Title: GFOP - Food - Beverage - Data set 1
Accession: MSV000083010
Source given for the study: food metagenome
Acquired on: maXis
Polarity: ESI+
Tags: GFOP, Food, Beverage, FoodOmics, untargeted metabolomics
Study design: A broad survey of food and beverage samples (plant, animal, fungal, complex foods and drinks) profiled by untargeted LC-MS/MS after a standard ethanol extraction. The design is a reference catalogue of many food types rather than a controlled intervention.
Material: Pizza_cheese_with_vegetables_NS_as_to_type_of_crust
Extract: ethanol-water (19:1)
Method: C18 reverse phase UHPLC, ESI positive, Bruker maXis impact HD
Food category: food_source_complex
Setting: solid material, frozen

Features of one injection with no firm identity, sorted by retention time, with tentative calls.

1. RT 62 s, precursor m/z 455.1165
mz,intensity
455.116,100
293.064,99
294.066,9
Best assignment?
C18H24NaO12+; most likely C18H24O12 as [M+Na]+. No structure assigned.
Peaks: 293.064 C12H14NaO7+ | 455.116 C18H24NaO12+ (precursor)
Possible structures for C18H24O12 [M+Na]+ (probability): Griselinoside, COC(=O)C1=COC(OC2OC(CO)C(O)C(O)C2O)C2C(C(=O)OC)CC(=O)C12, p=0.31 | Asperulosidic acid, CC(=O)OCC1=CC(O)C2C(C(=O)O)=COC(OC3OC(CO)C(O)C(O)C3O)C12, p=0.06 | none of these, p=0.63

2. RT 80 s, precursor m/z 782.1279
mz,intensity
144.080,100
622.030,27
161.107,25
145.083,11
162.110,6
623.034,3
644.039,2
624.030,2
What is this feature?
Unknown.

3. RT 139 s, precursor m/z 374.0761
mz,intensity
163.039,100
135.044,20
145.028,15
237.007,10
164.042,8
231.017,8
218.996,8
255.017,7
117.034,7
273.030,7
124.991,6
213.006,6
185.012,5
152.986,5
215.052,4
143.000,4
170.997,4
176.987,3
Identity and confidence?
Not annotated.

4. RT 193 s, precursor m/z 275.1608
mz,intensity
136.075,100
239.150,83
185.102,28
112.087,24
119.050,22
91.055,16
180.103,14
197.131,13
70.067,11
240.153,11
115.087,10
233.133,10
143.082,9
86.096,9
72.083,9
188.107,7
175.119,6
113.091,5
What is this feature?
Best ion formula, uncertain: C12H23N2O5+. This scan alone may not settle the call.

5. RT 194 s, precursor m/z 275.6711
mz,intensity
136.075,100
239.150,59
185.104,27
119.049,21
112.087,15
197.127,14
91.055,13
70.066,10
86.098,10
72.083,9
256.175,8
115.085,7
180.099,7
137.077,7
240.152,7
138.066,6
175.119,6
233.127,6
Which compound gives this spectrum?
Unassigned.

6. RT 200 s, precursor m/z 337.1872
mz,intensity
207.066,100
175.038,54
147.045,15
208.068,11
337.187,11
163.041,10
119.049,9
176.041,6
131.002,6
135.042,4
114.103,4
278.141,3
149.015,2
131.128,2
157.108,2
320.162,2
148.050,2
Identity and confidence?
[M+H]+ of C16H24N4O4; best candidate, uncertain: Sinapoylagmatine, COc1cc(C=CC(=O)NCCCCN=C(N)N)cc(OC)c1O. Class: Cinnamic acids and derivatives.
Peaks: 119.049 C8H7O+ | 147.045 C9H7O2+ | 175.038 C8H5N3O2+• | 207.066 C11H11O4+ | 337.187 C16H25N4O4+ (precursor)
Possible structures for C16H24N4O4 [M+H]+ (probability): Sinapoylagmatine, COc1cc(C=CC(=O)NCCCCN=C(N)N)cc(OC)c1O, p=0.65 | none of these, p=0.35

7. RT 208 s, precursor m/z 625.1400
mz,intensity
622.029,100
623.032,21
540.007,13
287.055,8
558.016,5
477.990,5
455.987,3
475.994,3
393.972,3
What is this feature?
Best ion formula, uncertain: C27H29O17+. This scan alone may not settle the call. Much of the strong signal is not assigned to this ion.

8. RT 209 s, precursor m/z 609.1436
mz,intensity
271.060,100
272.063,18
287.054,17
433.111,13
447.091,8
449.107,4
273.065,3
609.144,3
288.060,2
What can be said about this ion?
C27H29O16+; most likely C27H28O16 as [M+H]+. No structure assigned. Class: Flavonoids.
Peaks: 271.060 C15H11O5+ | 287.054 C15H11O6+ | 433.111 C21H21O10+ | 447.091 C21H19O11+ | 449.107 C21H21O11+ | 609.144 C27H29O16+ (precursor)

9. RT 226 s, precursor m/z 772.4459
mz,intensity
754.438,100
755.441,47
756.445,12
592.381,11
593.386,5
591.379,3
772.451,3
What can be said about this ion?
C39H66NO14+; most likely C39H65NO14 as [M+H]+. No structure assigned.
Peaks: 754.438 C39H64NO13+ loss of H2O | 772.451 C39H66NO14+ (precursor)

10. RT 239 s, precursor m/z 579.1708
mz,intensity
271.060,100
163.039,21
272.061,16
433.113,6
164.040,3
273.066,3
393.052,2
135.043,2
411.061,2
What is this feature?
[M+H]+ of C27H30O14; a weak lead is Isorhoifolin, CC1OC(OCC2OC(Oc3cc(O)c4c(=O)cc(-c5ccc(O)cc5)oc4c3)C(O)C(O)C2O)C(O)C(O)C1O or something close to it.
Peaks: 163.039 C9H7O3+ | 271.060 C15H11O5+ | 433.113 C21H21O10+
Possible structures for C27H30O14 [M+H]+ (probability): Isorhoifolin, CC1OC(OCC2OC(Oc3cc(O)c4c(=O)cc(-c5ccc(O)cc5)oc4c3)C(O)C(O)C2O)C(O)C(O)C1O, p=0.65 | none of these, p=0.35

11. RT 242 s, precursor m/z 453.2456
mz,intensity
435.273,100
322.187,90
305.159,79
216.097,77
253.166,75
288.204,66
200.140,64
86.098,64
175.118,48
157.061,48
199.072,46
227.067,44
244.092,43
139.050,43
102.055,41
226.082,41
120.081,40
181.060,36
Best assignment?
Unassigned.

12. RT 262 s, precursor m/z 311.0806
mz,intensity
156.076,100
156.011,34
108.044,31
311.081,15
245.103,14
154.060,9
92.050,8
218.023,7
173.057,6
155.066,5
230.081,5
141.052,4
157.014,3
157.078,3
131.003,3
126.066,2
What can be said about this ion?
Likely Sulfadimethoxine, COc1cc(NS(=O)(=O)c2ccc(N)cc2)nc(OC)n1 (C12H14N4O4S, [M+H]+). Class: Benzene and substituted derivatives.
Peaks: 92.050 C6H6N+ | 108.044 C6H6NO+ | 154.060 C6H8N3O2+ | 156.011 C6H6NO2S+ | 156.076 C6H10N3O2+ | 218.023 C6H8N3O4S+ loss of C6H7N | 245.103 C12H13N4O2+ loss of H2O2S | 311.081 C12H15N4O4S+ (precursor)
Possible structures for C12H14N4O4S [M+H]+ (probability): Sulfadimethoxine, COc1cc(NS(=O)(=O)c2ccc(N)cc2)nc(OC)n1, p=0.79 | sulphamoprine, COc1cc(OC)nc(NS(=O)(=O)c2ccc(N)cc2)n1, p=0.09 | Sulfadoxine, COc1ncnc(NS(=O)(=O)c2ccc(N)cc2)c1OC, p=0.05 | none of these, p=0.07

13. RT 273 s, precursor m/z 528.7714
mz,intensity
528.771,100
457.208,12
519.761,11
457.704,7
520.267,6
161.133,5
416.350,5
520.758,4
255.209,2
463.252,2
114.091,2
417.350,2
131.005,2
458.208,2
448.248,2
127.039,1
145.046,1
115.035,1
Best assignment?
No annotation.

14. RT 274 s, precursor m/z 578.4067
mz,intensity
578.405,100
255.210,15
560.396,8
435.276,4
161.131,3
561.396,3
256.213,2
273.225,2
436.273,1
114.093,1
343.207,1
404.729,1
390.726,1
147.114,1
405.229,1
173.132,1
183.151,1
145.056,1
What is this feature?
[M+H]+ of C33H55NO7; a weak lead is CC1CCC2(NC1)OC1CC3C4CCC5CC(OC6OC(CO)C(O)C(O)C6O)CCC5(C)C4CCC3(C)C1C2C or something close to it. Class: Steroids and steroid derivatives. This scan alone may not settle the call.
Peaks: 173.132 C13H17+ | 255.210 C19H27+ | 405.229 C23H33O6+ | 560.396 C33H54NO6+ loss of H2O | 578.405 C33H56NO7+ (precursor)
Possible structures for C33H55NO7 [M+H]+ (probability): CC1CCC2(NC1)OC1CC3C4CCC5CC(OC6OC(CO)C(O)C(O)C6O)CCC5(C)C4CCC3(C)C1C2C, p=0.56 | Capsicastrine, CC1CCC(C(C)C2C(O)CC3C4CC=C5CC(OC6OC(CO)C(O)C(O)C6O)CCC5(C)C4CCC32C)NC1, p=0.06 | none of these, p=0.38

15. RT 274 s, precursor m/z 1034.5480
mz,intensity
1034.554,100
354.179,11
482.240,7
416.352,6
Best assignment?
Ion formula C50H84NO21+; adduct and structure open. Class: Steroids and steroid derivatives. This scan alone may not settle the call.
Peaks: 416.352 C27H46NO2+ | 482.240 C24H36NO9+ | 1034.554 C50H84NO21+ (precursor)

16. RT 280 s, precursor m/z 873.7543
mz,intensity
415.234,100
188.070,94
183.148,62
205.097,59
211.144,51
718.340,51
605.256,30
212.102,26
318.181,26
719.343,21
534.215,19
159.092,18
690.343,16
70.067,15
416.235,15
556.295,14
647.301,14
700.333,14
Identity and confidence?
Not annotated.

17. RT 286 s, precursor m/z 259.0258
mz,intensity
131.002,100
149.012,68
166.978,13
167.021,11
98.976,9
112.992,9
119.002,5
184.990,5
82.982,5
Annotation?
Reads as metal adduct ion.

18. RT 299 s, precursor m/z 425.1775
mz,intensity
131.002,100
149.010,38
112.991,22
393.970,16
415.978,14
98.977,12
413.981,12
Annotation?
Ion formula C19H30NaO9+; adduct and structure open. This scan alone may not settle the call. Much of the strong signal is not assigned to this ion.

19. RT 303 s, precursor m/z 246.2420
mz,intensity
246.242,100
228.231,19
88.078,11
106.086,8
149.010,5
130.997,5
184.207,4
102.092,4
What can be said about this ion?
Ion formula C14H32NO2+; adduct and structure open. This scan alone may not settle the call.
Peaks: 102.092 C5H12NO+ | 106.086 C4H12NO2+ | 228.231 C14H30NO+ loss of H2O | 246.242 C14H32NO2+ (precursor)
Possible structures for C14H28O2 [M+NH4]+ (probability): Myristic acid, CCCCCCCCCCCCCC(=O)O, p=0.29 | none of these, p=0.71

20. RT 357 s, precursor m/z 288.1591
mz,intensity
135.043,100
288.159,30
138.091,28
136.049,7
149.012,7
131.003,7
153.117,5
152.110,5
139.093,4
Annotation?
C17H22NO3+; most likely C17H21NO3 as [M+H]+. No structure assigned. This scan alone may not settle the call.
Peaks: 135.043 C8H7O2+ | 138.091 C8H12NO+ | 288.159 C17H22NO3+ (precursor)

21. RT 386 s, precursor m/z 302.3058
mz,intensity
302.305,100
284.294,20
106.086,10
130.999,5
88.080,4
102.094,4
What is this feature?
Ion formula C18H40NO2+; adduct and structure open.
Peaks: 106.086 C4H12NO2+ | 284.294 C18H38NO+ loss of H2O | 302.305 C18H40NO2+ (precursor)
Possible structures (probability): stearic acid, CCCCCCCCCCCCCCCCCC(=O)O as [M+NH4]+, p=0.30 | 2,2'-(Tetradecylimino)diethanol, CCCCCCCCCCCCCCN(CCO)CCO as [M+H]+, p=0.06 | none of these, p=0.64

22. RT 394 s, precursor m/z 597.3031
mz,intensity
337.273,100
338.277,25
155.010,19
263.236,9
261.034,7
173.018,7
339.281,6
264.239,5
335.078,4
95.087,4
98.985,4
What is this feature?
Tentatively the lipid LPI 18:2 (C27H49O12P, [M+H]+).
Peaks: 155.010 C3H8O5P+ | 263.236 C18H31O+ | 337.273 C21H37O3+

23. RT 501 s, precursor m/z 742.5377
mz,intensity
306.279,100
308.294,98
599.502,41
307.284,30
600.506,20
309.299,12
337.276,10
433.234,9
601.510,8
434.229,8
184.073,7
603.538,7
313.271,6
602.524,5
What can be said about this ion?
Best ion formula, uncertain: C41H77NO8P+. Class: Glycerophospholipids.
Peaks: 184.073 C5H15NO4P+ | 306.279 C20H36NO+ | 308.294 C20H38NO+ | 337.276 C24H35N+• | 433.234 C21H38O7P+ | 434.229 C20H37NO7P+ | 599.502 C39H67O4+
Possible structures for C41H76NO8P [M+H]+ (probability): LNAPE 18:1/N-18:2, CCCCCC=CCC=CCCCCCCCC(=O)NCCOP(=O)(O)OCC(O)COC(=O)CCCCCCCC=CCCCCCCCC, p=0.30 | none of these, p=0.70

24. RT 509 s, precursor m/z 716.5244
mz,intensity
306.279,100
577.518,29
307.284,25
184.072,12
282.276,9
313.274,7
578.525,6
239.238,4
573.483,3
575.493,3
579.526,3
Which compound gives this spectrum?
C39H75NO8P+; most likely C39H74NO8P as [M+H]+. No structure assigned. Class: Glycerophospholipids.
Peaks: 239.238 C16H31O+ | 306.279 C20H36NO+ | 313.274 C19H37O3+ | 577.518 C37H69O4+
Possible structures for C39H74NO8P [M+H]+ (probability): LNAPE 16:0/N-18:2, CCCCCC=CCC=CCCCCCCCC(=O)NCCOP(=O)(O)OCC(O)COC(=O)CCCCCCCCCCCCCCC, p=0.30 | CCCCCC=CCC=CCCCCCCCC(=O)NCCOP(=O)(O)OCC(COCCCCCCCCCCCCCC)OC(C)=O, p=0.08 | CCCCCC=CCC=CCCCCCCCC(=O)NCCOP(=O)(O)OCC(COCCCCCCCCCCC(C)C)OC(=O)CC, p=0.04 | none of these, p=0.58

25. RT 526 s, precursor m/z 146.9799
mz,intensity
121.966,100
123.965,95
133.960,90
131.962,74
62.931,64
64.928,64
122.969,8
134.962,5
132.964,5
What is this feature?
Reads as inorganic or metal-containing ion.
